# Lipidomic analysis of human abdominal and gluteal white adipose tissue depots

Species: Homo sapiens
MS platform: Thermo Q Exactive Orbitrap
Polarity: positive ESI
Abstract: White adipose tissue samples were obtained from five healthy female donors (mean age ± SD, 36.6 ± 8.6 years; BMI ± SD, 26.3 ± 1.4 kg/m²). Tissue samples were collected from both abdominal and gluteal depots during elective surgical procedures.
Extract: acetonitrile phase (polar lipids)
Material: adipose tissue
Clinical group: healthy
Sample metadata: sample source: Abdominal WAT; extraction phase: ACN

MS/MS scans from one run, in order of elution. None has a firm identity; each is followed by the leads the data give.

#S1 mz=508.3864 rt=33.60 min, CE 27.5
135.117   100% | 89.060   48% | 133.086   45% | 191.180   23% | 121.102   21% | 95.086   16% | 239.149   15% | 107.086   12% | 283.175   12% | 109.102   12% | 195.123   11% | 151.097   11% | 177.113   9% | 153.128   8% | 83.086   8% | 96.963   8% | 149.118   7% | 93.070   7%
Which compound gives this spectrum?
Likely formula C26H50O8 ([M+NH4]+, ion C26H54NO8+).
Peaks: 83.086: C6H11+; 89.060: C4H9O2+; 93.070: C7H9+; 95.086: C7H11+; 107.086: C8H11+; 109.102: C8H13+; 121.102: C9H13+; 133.086: C6H13O3+; 135.117: C10H15+; 149.118: C7H17O3+; 151.097: C6H15O4+; 153.128: C10H17O+; 177.113: C8H17O4+; 191.180: C14H23+; 195.123: C8H19O5+; 239.149: C10H23O6+; 283.175: C12H27O7+

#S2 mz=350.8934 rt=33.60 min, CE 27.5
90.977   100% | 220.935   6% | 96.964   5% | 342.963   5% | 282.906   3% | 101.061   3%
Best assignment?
Reads as inorganic or metal-containing ion.

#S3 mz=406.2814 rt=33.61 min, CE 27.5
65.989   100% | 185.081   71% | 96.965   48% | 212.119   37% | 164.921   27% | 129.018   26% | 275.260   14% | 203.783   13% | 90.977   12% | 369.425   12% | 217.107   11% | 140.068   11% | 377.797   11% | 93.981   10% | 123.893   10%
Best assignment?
Ion formula C20H40NO7+; adduct and structure open. This scan alone may not settle the call. Much of the strong signal is not assigned to this ion.
